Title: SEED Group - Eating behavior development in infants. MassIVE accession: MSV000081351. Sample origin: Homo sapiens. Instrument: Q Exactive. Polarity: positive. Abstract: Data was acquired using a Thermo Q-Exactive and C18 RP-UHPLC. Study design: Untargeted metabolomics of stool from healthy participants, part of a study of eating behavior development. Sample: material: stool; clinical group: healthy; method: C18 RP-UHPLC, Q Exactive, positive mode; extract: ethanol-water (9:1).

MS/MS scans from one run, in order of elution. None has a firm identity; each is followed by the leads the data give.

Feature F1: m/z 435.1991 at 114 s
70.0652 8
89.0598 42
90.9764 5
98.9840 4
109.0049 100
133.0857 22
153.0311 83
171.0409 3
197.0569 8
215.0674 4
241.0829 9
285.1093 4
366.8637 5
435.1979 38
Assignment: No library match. No formula scored well. Low-mass fragments fit 89.0598 C4H9O2+, 70.0652 C4H8N+. Often a marker: 89.0598 (polyethylene glycol unit); isomers are possible.

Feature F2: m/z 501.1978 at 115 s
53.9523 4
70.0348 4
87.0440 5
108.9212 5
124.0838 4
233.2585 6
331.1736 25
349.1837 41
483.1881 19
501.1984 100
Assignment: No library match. Formula candidates: C24H29N4O8+ (score 0.30, explains 63%); C19H34N4NaO8S+ (score 0.18, explains 70%). Losses from the precursor: H2O to 483.1881. Low-mass fragments fit 87.0440 C4H7O2+.

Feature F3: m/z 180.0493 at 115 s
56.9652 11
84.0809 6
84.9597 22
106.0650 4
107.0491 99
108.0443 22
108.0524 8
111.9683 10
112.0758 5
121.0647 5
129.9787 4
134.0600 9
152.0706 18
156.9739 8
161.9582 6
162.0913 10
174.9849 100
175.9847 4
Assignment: Best ion formula, uncertain: C5H10NO6+. Possibly formed in the source. Some main peaks are unassigned, so the spectrum may be mixed.

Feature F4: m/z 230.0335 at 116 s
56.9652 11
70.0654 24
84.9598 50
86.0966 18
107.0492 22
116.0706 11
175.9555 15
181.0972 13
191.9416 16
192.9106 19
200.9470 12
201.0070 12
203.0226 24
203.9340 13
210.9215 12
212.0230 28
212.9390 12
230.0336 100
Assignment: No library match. No formula scored well. Losses from the precursor: H2O to 212.0230, HCN to 203.0226. Low-mass fragments fit 70.0654 C4H8N+. Often a marker: 70.0654 (proline immonium); isomers are possible.

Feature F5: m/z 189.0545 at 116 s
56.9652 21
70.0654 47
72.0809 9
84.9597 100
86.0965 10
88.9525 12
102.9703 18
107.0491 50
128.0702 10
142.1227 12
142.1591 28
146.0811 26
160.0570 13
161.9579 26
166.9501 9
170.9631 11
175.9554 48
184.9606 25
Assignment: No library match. No formula scored well. Low-mass fragments fit 107.0491 C7H7O+, 72.0809 C4H10N+, 70.0654 C4H8N+. Often a marker: 70.0654 (proline immonium); isomers are possible.

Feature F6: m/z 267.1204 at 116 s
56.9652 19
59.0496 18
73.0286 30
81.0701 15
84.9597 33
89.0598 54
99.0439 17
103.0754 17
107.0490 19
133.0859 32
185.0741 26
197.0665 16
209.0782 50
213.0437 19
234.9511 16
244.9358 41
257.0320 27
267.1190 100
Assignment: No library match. No formula scored well. Low-mass fragments fit 103.0754 C5H11O2+, 89.0598 C4H9O2+, 81.0701 C6H9+, 73.0286 C3H5O2+, 59.0496 C3H7O+. Often a marker: 89.0598 (polyethylene glycol unit); isomers are possible.

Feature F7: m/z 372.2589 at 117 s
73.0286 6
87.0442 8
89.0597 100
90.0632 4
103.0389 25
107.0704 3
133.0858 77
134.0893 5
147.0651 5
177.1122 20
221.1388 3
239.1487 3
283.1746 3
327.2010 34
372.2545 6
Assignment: Likely formula C16H34O8 ([M+NH4]+, ion C16H38NO8+).
Peak assignments: 327.2010 = C14H31O8+ loss of C2H7N; 177.1122 = C8H17O4+; 147.0651 = C6H11O4+; 103.0389 = C4H7O3+; 89.0597 = C4H9O2+; 87.0442 = C4H7O2+; 73.0286 = C3H5O2+
Ranked candidates for C16H34O8 [M+NH4]+: CCOCCOCCOCCOCCOCCOCCOCCO (0.13); other (0.87)

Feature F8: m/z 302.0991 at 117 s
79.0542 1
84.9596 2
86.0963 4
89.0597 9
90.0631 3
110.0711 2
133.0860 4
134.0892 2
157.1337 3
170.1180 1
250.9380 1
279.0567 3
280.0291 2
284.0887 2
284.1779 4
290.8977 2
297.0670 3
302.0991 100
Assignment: Best ion formula, uncertain: C14H17NNaO5+. Another ion of the same compound would help confirm this.

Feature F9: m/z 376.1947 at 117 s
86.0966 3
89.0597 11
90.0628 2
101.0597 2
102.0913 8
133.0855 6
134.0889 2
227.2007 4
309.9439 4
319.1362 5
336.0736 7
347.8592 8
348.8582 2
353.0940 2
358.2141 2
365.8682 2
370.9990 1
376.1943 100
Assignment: Likely formula C15H31NO8 ([M+Na]+, ion C15H31NNaO8+). Another ion of the same compound would help confirm this.
Peak assignments: 376.1943 = C15H31NNaO8+ (precursor); 319.1362 = C12H24NaO8+ loss of C3H7N; 227.2007 = C14H27O2+; 102.0913 = C5H12NO+; 101.0597 = C5H9O2+; 89.0597 = C4H9O2+; 86.0966 = C5H12N+

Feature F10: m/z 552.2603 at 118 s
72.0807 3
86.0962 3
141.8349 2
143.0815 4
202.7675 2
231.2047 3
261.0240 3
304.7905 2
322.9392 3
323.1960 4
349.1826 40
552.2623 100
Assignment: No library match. No formula scored well. Losses from the precursor: C8H13NO5 to 349.1826. Low-mass fragments fit 143.0815 C6H11N2O2+, 86.0962 C5H12N+, 72.0807 C4H10N+.

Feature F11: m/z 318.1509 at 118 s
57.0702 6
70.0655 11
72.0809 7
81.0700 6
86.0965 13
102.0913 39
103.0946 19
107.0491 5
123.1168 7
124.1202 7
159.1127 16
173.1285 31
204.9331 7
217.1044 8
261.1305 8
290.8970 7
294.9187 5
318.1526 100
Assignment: [M]+ of C18H24NO2S; best candidate, uncertain: Tiemonium, C[N+]1(CCC(O)(c2ccccc2)c2cccs2)CCOCC1. A better scan would help confirm this.
Peak assignments: 318.1526 = C18H24NO2S+ (precursor); 261.1305 = C16H21OS+ loss of C2H3NO; 217.1044 = C14H17S+; 123.1168 = C9H15+; 107.0491 = C7H7O+; 102.0913 = C5H12NO+; 86.0965 = C5H12N+; 81.0700 = C6H9+; 72.0809 = C4H10N+; 70.0655 = C4H8N+; 57.0702 = C4H9+
Ranked candidates for C18H24NO2S [M]+: Tiemonium, C[N+]1(CCC(O)(c2ccccc2)c2cccs2)CCOCC1 (0.50); other (0.50)

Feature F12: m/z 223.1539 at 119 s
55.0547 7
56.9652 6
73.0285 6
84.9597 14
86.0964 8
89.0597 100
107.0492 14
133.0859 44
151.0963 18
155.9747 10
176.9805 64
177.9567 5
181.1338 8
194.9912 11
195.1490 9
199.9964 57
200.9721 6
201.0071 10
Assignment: Best ion formula, uncertain: C10H23O5+.
Peak assignments: 151.0963 = C6H15O4+ loss of C4H8O; 107.0492 = C7H7O+; 89.0597 = C4H9O2+; 73.0285 = C3H5O2+; 55.0547 = C4H7+

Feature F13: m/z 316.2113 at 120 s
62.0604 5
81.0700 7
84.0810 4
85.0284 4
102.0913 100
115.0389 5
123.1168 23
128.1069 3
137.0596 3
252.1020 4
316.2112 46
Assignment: Likely formula C16H29NO5 ([M+H]+, ion C16H30NO5+).
Peak assignments: 316.2112 = C16H30NO5+ (precursor); 123.1168 = C9H15+; 115.0389 = C5H7O3+; 102.0913 = C5H12NO+; 85.0284 = C4H5O2+; 81.0700 = C6H9+; 62.0604 = C2H8NO+
Ranked candidates for C16H29NO5 [M+H]+: CC1(C)CC(OC(=O)CCCC(=O)O)CC(C)(C)N1CCO (in silico) (0.05); COC(=O)CCC(=O)OCCN1C(C)(C)CC(O)CC1(C)C (0.03); COC(=O)CCC(=O)OC1CC(C)(C)N(CCO)C(C)(C)C1 (in silico) (0.03); other (0.89)

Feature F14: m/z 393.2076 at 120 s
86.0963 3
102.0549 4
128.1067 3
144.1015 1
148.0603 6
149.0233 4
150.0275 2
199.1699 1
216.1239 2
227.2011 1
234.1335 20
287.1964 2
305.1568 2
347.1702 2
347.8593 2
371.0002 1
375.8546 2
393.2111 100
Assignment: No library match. No formula scored well. Low-mass fragments fit 102.0549 C4H8NO2+, 86.0963 C5H12N+. Often a marker: 86.0963 (leucine or isoleucine immonium); isomers are possible.

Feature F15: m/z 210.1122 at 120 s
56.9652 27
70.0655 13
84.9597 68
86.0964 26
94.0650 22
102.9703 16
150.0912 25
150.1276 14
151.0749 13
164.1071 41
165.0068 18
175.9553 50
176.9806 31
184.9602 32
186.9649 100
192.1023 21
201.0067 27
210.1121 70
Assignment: Ion formula C11H16NO3+; adduct and structure open. A better scan would help confirm this. Some main peaks are unassigned, so the spectrum may be mixed.
